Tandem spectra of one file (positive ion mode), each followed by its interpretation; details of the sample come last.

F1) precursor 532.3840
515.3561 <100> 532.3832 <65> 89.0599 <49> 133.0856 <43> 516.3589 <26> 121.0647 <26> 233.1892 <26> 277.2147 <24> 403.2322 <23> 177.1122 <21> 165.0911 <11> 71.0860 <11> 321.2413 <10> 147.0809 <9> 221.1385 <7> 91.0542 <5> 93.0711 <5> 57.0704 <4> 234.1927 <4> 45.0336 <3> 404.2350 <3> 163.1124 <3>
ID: Likely CC(C)(C)CC(C)(C)c1ccc(OCCOCCOCCOCCOCCOCCOCCO)cc1 (C28H50O8, [M+NH4]+). Class: Benzene and substituted derivatives. Elutes at 9.9 min.
Chance of each structure for C28H50O8 [M+NH4]+: CC(C)(C)CC(C)(C)c1ccc(OCCOCCOCCOCCOCCOCCOCCO)cc1 75% | CCCCCC(C)(C)c1ccc(OCCOCCOCCOCCOCCOCCOCCO)cc1 4% | other 21%

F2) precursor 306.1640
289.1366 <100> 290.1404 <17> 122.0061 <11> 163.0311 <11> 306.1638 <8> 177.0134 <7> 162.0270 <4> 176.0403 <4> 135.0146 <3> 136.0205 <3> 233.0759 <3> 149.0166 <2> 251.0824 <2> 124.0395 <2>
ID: Tentative formulas, best first: C16H24N3OS+ (48% of fragment height). Top candidate: [M+H]+ of C16H23N3OS. Under C16H24N3OS+: fragment formulas: 289.1366 C16H21N2OS+, 122.0061 C6H4NS+. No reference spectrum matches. Elutes at 9.7 min.

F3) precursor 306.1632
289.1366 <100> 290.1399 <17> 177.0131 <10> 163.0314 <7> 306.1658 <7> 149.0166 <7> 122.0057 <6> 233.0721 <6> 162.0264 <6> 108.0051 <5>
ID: Losses from the precursor: NH3 to 289.1366. Tentative formulas, best first: C16H24N3OS+ (47% of fragment height). Top candidate: [M+H]+ of C16H23N3OS. Under C16H24N3OS+: fragments: 289.1366 C16H21N2OS+, 149.0166 C7H5N2S+, 122.0057 C6H4NS+. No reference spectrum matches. Elutes at 9.7 min.

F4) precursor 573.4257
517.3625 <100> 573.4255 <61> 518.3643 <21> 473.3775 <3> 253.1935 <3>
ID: Losses from the precursor: C4H8 to 517.3625. Tentative formulas, best first: C30H63NaO6P+ (68% of fragment height). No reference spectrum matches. Elutes at 9.6 min.

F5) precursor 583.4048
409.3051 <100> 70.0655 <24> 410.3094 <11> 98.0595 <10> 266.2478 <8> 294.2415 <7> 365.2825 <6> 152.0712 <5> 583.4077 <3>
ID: Peaks explained: 409.3051 C23H41N2O4+, 266.2478 C17H32NO+, 98.0595 C5H8NO+, 70.0655 C4H8N+. C30H55N4O7+; most likely C30H54N4O7 as [M+H]+. No structure assigned. Class: Polypeptides. Elutes at 9.6 min.

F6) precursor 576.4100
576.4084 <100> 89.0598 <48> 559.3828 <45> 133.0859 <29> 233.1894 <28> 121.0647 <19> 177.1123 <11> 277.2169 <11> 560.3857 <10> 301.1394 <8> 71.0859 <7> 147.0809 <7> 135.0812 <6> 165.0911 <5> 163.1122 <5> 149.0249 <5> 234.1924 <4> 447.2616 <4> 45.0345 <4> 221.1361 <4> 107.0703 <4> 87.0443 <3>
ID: Losses from the precursor: NH3 to 559.3828. Tentatively Anapoe-X-114, CC(C)(C)CC(C)(C)c1ccc(OCCOCCOCCOCCOCCOCCOCCOCCO)cc1 (C30H54O9, [M+NH4]+). Elutes at 9.9 min.
Chance of each structure for C30H54O9 [M+NH4]+: Anapoe-X-114, CC(C)(C)CC(C)(C)c1ccc(OCCOCCOCCOCCOCCOCCOCCOCCO)cc1 51% | CCCCCCCCc1ccc(OCCOCCOCCOCCOCCOCCOCCOCCO)cc1 11% | other 38%

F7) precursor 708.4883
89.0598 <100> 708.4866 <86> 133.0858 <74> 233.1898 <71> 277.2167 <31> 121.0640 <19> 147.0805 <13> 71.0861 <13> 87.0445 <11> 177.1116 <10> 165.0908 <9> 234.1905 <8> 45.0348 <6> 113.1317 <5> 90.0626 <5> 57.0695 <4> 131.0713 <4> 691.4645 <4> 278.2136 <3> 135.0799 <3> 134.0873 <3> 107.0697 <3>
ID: Likely Octoxynol-11, CC(C)(C)CC(C)(C)c1ccc(OCCOCCOCCOCCOCCOCCOCCOCCOCCOCCOCCO)cc1 (C36H66O12, [M+NH4]+). Class: Benzene and substituted derivatives. Elutes at 9.8 min.
Chance of each structure for C36H66O12 [M+NH4]+: Octoxynol-11, CC(C)(C)CC(C)(C)c1ccc(OCCOCCOCCOCCOCCOCCOCCOCCOCCOCCOCCO)cc1 74% | CCCCCCCCc1ccc(OCCOCCOCCOCCOCCOCCOCCOCCOCCOCCOCCO)cc1 3% | other 23%

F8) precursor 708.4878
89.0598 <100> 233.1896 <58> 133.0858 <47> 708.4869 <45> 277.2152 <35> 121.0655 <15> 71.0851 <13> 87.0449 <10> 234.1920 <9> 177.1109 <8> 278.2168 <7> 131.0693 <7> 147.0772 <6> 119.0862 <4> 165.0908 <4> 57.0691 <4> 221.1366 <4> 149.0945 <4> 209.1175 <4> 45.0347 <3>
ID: Fragment formulas: 233.1896 C16H25O+, 89.0598 C4H9O2+. Tentatively Octoxynol-11, CC(C)(C)CC(C)(C)c1ccc(OCCOCCOCCOCCOCCOCCOCCOCCOCCOCCOCCO)cc1 (C36H66O12, [M+NH4]+). Elutes at 9.9 min.
Chance of each structure for C36H66O12 [M+NH4]+: Octoxynol-11, CC(C)(C)CC(C)(C)c1ccc(OCCOCCOCCOCCOCCOCCOCCOCCOCCOCCOCCO)cc1 56% | CCCCCCCCc1ccc(OCCOCCOCCOCCOCCOCCOCCOCCOCCOCCOCCO)cc1 8% | other 36%

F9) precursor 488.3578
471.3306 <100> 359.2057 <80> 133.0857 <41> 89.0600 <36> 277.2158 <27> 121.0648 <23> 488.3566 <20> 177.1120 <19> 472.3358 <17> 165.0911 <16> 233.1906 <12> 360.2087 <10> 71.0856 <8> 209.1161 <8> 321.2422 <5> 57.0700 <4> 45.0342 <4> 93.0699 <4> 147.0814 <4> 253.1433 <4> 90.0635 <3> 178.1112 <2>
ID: Losses from the precursor: NH3 to 471.3306. Likely CC(C)(C)CC(C)(C)c1ccc(OCCOCCOCCOCCOCCOCCO)cc1 (C26H46O7, [M+NH4]+). Class: Benzene and substituted derivatives. Elutes at 9.9 min.
Chance of each structure for C26H46O7 [M+NH4]+: CC(C)(C)CC(C)(C)c1ccc(OCCOCCOCCOCCOCCOCCO)cc1 77% | other 23%

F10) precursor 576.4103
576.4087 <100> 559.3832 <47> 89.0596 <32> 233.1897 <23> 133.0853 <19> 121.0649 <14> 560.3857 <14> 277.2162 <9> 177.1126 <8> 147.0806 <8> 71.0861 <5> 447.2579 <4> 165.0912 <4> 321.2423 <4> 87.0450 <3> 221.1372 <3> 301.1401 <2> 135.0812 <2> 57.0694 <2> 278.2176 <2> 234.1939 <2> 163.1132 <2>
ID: Losses from the precursor: NH3 to 559.3832. Tentatively Anapoe-X-114, CC(C)(C)CC(C)(C)c1ccc(OCCOCCOCCOCCOCCOCCOCCOCCO)cc1 (C30H54O9, [M+NH4]+). Elutes at 9.9 min.
Chance of each structure for C30H54O9 [M+NH4]+: Anapoe-X-114, CC(C)(C)CC(C)(C)c1ccc(OCCOCCOCCOCCOCCOCCOCCOCCO)cc1 51% | CCCCCCCCc1ccc(OCCOCCOCCOCCOCCOCCOCCOCCO)cc1 11% | other 38%

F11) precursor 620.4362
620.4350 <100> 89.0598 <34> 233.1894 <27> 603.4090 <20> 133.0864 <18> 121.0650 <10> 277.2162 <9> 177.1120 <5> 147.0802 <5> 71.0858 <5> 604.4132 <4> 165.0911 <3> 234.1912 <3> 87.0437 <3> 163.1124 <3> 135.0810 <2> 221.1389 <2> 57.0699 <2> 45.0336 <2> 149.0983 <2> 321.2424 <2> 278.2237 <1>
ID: Losses from the precursor: NH3 to 603.4090. Tentatively Igepal CA, CC(C)(C)CC(C)(C)c1ccc(OCCOCCOCCOCCOCCOCCOCCOCCOCCO)cc1 (C32H58O10, [M+NH4]+). Class: Benzene and substituted derivatives. Elutes at 9.9 min.
Chance of each structure for C32H58O10 [M+NH4]+: Igepal CA, CC(C)(C)CC(C)(C)c1ccc(OCCOCCOCCOCCOCCOCCOCCOCCOCCO)cc1 57% | CCCCCCCCc1ccc(OCCOCCOCCOCCOCCOCCOCCOCCOCCO)cc1 13% | other 30%

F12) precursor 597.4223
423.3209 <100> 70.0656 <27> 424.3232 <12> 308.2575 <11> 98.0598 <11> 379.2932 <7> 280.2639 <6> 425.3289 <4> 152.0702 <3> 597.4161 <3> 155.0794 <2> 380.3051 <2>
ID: Peaks explained: 423.3209 C24H43N2O4+, 280.2639 C18H34NO+, 98.0598 C5H8NO+, 70.0656 C4H8N+. C31H57N4O7+; most likely C31H56N4O7 as [M+H]+. No structure assigned. Elutes at 9.9 min.

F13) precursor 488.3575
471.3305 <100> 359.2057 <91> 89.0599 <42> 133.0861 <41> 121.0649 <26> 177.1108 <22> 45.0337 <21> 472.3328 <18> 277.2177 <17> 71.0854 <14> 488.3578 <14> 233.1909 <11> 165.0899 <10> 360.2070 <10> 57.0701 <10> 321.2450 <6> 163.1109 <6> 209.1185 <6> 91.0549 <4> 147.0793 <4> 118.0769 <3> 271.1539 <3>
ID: Losses from the precursor: NH3 to 471.3305. Likely CC(C)(C)CC(C)(C)c1ccc(OCCOCCOCCOCCOCCOCCO)cc1 (C26H46O7, [M+NH4]+). Class: Benzene and substituted derivatives. Elutes at 9.9 min.
Chance of each structure for C26H46O7 [M+NH4]+: CC(C)(C)CC(C)(C)c1ccc(OCCOCCOCCOCCOCCOCCO)cc1 76% | other 24%

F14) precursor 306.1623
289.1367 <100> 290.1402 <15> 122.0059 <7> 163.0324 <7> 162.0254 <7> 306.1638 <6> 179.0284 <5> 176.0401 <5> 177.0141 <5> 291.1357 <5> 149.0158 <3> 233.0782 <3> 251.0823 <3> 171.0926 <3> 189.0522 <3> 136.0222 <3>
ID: Losses from the precursor: NH3 to 289.1367. Tentative formulas, best first: C16H24N3OS+ (57% of fragment height). Top candidate: [M+H]+ of C16H23N3OS. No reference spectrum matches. Elutes at 9.7 min.

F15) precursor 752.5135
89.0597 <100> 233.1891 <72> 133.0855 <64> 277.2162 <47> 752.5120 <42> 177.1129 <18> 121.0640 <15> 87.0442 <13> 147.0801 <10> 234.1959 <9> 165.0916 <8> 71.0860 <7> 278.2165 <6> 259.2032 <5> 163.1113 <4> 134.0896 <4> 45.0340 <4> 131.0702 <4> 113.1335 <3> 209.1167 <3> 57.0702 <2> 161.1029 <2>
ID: Likely CC(C)(C)CC(C)(C)c1ccc(OCCOCCOCCOCCOCCOCCOCCOCCOCCOCCOCCOCCO)cc1 (C38H70O13, [M+NH4]+). Class: Benzene and substituted derivatives. Elutes at 9.8 min.
Chance of each structure for C38H70O13 [M+NH4]+: CC(C)(C)CC(C)(C)c1ccc(OCCOCCOCCOCCOCCOCCOCCOCCOCCOCCOCCOCCO)cc1 73% | CCCCCCCCc1ccc(OCCOCCOCCOCCOCCOCCOCCOCCOCCOCCOCCOCCO)cc1 4% | other 23%

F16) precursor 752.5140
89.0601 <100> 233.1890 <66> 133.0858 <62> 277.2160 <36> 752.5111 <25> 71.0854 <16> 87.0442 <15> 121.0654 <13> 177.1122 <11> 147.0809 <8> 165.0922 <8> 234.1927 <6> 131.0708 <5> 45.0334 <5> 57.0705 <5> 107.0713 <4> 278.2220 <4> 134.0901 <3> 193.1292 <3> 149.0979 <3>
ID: Likely CC(C)(C)CC(C)(C)c1ccc(OCCOCCOCCOCCOCCOCCOCCOCCOCCOCCOCCOCCO)cc1 (C38H70O13, [M+NH4]+). Class: Benzene and substituted derivatives. Elutes at 9.8 min.
Chance of each structure for C38H70O13 [M+NH4]+: CC(C)(C)CC(C)(C)c1ccc(OCCOCCOCCOCCOCCOCCOCCOCCOCCOCCOCCOCCO)cc1 74% | CCCCCCCCc1ccc(OCCOCCOCCOCCOCCOCCOCCOCCOCCOCCOCCOCCO)cc1 4% | other 22%

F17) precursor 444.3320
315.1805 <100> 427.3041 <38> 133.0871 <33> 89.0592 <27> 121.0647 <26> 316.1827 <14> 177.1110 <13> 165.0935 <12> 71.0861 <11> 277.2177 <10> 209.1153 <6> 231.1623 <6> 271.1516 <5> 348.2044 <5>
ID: Likely CC(C)(C)CC(C)(C)c1ccc(OCCOCCOCCOCCOCCO)cc1 (C24H42O6, [M+NH4]+). Class: Benzene and substituted derivatives. Elutes at 9.9 min.
Chance of each structure for C24H42O6 [M+NH4]+: CC(C)(C)CC(C)(C)c1ccc(OCCOCCOCCOCCOCCO)cc1 74% | other 26%

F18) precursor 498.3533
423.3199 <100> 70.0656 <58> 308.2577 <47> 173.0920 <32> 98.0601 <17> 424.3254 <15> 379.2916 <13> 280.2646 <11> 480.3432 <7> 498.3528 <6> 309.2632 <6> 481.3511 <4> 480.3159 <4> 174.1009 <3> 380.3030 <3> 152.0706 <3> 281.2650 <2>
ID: Peaks explained: 308.2577 C19H34NO2+, 173.0920 C7H13N2O3+, 70.0656 C4H8N+. C26H48N3O6+; most likely C26H47N3O6 as [M+H]+. No structure assigned. Elutes at 9.8 min.

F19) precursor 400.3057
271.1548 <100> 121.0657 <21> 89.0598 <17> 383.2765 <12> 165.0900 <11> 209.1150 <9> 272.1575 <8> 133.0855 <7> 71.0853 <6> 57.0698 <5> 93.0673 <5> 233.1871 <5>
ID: Tentatively Triton X-45(n=4), CC(C)(C)CC(C)(C)c1ccc(OCCOCCOCCOCCO)cc1 (C22H38O5, [M+NH4]+). Elutes at 9.9 min.
Chance of each structure for C22H38O5 [M+NH4]+: Triton X-45(n=4), CC(C)(C)CC(C)(C)c1ccc(OCCOCCOCCOCCO)cc1 67% | CCCCCC(C)(C)c1ccc(OCCOCCOCCOCCO)cc1 3% | other 30%

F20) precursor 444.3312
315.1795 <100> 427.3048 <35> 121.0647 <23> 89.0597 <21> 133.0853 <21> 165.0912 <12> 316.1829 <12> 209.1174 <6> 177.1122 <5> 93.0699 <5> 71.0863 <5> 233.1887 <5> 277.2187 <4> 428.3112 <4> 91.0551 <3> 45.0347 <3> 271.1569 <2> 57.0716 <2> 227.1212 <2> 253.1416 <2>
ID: Losses from the precursor: NH3 to 427.3048. Likely CC(C)(C)CC(C)(C)c1ccc(OCCOCCOCCOCCOCCO)cc1 (C24H42O6, [M+NH4]+). Elutes at 9.9 min.
Chance of each structure for C24H42O6 [M+NH4]+: CC(C)(C)CC(C)(C)c1ccc(OCCOCCOCCOCCOCCO)cc1 75% | other 25%

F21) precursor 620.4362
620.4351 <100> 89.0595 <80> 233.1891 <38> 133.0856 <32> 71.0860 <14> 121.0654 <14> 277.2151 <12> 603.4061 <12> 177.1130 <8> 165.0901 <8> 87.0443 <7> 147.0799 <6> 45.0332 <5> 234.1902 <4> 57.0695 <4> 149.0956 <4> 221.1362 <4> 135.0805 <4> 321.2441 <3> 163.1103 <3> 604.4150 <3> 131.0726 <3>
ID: Tentatively Igepal CA, CC(C)(C)CC(C)(C)c1ccc(OCCOCCOCCOCCOCCOCCOCCOCCOCCO)cc1 (C32H58O10, [M+NH4]+). Class: Benzene and substituted derivatives. Elutes at 9.9 min.
Chance of each structure for C32H58O10 [M+NH4]+: Igepal CA, CC(C)(C)CC(C)(C)c1ccc(OCCOCCOCCOCCOCCOCCOCCOCCOCCO)cc1 56% | CCCCCCCCc1ccc(OCCOCCOCCOCCOCCOCCOCCOCCOCCO)cc1 13% | other 31%

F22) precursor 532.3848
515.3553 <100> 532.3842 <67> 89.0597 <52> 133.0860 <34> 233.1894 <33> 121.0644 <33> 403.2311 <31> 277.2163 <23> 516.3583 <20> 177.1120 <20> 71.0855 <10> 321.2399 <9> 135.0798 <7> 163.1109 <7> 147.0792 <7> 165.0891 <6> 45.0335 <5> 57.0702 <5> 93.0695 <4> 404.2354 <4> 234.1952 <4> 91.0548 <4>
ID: Fragments: 403.2311 C20H35O8+, 277.2163 C18H29O2+, 233.1894 C16H25O+, 135.0798 C9H11O+, 121.0644 C8H9O+, 71.0855 C5H11+. The ion is C28H54NO8+. Elutes at 9.9 min.

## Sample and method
Source: Streptomyces sp. BRA-346
Acquired on: ESI-qQTOF Impact II
Run details: method: positive mode UPLC-MS/MS; extract: ethyl acetate crude extract; medium: TSBY
Project: Streptomyces sp. BRA-346 CultureMediaVariation
MassIVE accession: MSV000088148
